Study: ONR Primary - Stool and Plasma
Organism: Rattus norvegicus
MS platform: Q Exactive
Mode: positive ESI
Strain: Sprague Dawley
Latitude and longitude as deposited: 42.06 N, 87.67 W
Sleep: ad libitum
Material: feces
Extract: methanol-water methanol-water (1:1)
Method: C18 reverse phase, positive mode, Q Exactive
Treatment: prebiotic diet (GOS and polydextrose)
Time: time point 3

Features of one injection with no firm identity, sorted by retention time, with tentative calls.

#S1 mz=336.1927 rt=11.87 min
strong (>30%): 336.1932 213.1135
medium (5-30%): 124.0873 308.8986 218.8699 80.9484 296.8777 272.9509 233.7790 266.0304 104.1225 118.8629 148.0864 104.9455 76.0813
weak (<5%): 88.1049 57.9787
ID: Likely formula C18H21N7 ([M+H]+, ion C18H22N7+). A better scan would help confirm this. Confidence 0.72.
Peaks:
- 124.0873 = C6H10N3+
- 148.0864 = C8H10N3+
- 213.1135 = C12H13N4+
- 336.1932 = precursor

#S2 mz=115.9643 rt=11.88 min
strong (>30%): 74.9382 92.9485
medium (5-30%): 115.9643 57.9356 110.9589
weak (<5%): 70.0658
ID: Reads as inorganic or metal-containing ion. Confidence 0.80.

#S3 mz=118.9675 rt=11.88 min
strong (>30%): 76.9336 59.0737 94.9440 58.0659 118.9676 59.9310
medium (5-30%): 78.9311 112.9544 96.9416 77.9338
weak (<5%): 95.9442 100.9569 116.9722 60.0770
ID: Reads as inorganic or metal-containing ion. Confidence 0.80.

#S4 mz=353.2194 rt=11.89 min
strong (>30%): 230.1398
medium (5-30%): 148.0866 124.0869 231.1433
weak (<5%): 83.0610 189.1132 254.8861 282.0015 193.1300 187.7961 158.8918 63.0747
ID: Tentative composition C18H25N8+. Another ion of the same compound would help confirm this. Confidence 0.76.
Peaks:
- 83.0610 = C4H7N2+
- 124.0869 = C6H10N3+
- 148.0866 = C8H10N3+
- 230.1398 = C12H16N5+

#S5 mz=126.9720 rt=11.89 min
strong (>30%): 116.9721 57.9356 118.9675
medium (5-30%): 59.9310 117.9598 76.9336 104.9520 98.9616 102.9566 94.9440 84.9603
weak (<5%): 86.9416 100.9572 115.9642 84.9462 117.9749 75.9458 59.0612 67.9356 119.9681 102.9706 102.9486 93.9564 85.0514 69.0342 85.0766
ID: Reads as inorganic or metal-containing ion. Confidence 0.80.

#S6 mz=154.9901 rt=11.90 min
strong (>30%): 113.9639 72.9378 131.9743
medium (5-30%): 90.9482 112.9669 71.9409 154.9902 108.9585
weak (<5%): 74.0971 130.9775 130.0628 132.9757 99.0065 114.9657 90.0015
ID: Reads as inorganic or metal-containing ion. Confidence 0.80.

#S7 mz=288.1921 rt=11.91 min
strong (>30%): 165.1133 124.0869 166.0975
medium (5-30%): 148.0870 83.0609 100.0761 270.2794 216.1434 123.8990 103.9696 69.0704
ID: Reads as inorganic or metal-containing ion. A better scan would help confirm this. Confidence 0.78.

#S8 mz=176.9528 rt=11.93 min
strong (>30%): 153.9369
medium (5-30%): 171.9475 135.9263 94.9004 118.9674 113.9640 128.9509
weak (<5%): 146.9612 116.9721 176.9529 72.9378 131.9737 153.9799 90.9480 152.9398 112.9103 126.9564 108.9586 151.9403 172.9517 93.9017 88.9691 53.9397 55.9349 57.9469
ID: Reads as inorganic or metal-containing ion. Confidence 0.80.

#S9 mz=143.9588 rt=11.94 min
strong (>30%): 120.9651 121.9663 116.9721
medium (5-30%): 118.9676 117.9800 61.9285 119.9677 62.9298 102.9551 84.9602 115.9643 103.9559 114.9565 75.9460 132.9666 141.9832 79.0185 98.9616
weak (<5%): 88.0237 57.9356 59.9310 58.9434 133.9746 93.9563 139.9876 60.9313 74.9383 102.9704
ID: Reads as inorganic or metal-containing ion. Confidence 0.80.

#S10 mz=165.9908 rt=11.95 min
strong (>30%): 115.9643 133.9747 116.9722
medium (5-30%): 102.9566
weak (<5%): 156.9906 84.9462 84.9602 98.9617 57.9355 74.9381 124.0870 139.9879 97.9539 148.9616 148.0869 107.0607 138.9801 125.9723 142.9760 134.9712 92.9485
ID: Reads as inorganic or metal-containing ion. Confidence 0.80.

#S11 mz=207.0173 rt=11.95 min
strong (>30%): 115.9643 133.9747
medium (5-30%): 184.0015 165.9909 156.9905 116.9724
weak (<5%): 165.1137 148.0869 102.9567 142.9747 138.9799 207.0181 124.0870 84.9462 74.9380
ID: Reads as inorganic or metal-containing ion. A better scan would help confirm this. Confidence 0.76.

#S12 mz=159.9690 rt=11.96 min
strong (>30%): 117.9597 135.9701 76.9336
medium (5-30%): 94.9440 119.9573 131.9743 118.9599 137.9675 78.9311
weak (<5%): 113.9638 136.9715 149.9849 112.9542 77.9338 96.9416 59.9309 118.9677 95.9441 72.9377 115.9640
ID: Reads as inorganic or metal-containing ion. Confidence 0.80.

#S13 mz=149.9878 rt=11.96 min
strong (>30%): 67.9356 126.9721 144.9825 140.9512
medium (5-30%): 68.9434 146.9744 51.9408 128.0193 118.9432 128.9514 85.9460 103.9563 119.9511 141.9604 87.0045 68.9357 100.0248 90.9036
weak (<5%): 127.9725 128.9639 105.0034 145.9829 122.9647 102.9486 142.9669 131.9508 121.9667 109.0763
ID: Reads as inorganic or metal-containing ion. Confidence 0.80.

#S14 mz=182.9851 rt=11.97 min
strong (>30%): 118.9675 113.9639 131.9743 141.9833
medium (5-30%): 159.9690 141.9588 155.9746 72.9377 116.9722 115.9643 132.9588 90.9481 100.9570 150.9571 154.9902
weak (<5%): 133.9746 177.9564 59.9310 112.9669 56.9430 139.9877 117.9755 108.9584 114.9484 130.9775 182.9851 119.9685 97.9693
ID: Reads as inorganic or metal-containing ion. Confidence 0.80.

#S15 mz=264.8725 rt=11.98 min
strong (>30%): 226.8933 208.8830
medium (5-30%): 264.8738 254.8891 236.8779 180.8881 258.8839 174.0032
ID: Reads as inorganic or metal-containing ion. Confidence 0.80.

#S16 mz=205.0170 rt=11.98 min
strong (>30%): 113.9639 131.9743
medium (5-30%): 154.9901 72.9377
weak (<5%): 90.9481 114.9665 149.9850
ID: Reads as inorganic or metal-containing ion. Confidence 0.80.

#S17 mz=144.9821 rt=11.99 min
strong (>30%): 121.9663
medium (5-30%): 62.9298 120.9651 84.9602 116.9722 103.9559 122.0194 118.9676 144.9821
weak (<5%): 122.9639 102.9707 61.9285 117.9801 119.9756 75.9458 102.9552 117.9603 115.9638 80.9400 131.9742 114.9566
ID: Reads as inorganic or metal-containing ion. Confidence 0.80.

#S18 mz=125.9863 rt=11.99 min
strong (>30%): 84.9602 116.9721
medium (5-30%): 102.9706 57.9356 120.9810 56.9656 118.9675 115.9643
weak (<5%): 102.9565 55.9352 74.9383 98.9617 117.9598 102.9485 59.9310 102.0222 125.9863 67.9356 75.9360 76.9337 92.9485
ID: Reads as inorganic or metal-containing ion. Confidence 0.80.

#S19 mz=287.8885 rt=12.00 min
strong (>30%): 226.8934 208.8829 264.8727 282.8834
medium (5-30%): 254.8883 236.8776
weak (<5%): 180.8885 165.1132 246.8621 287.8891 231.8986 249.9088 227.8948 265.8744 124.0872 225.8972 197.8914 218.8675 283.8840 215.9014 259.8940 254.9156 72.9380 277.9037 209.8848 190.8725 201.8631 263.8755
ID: Reads as inorganic or metal-containing ion. Confidence 0.80.
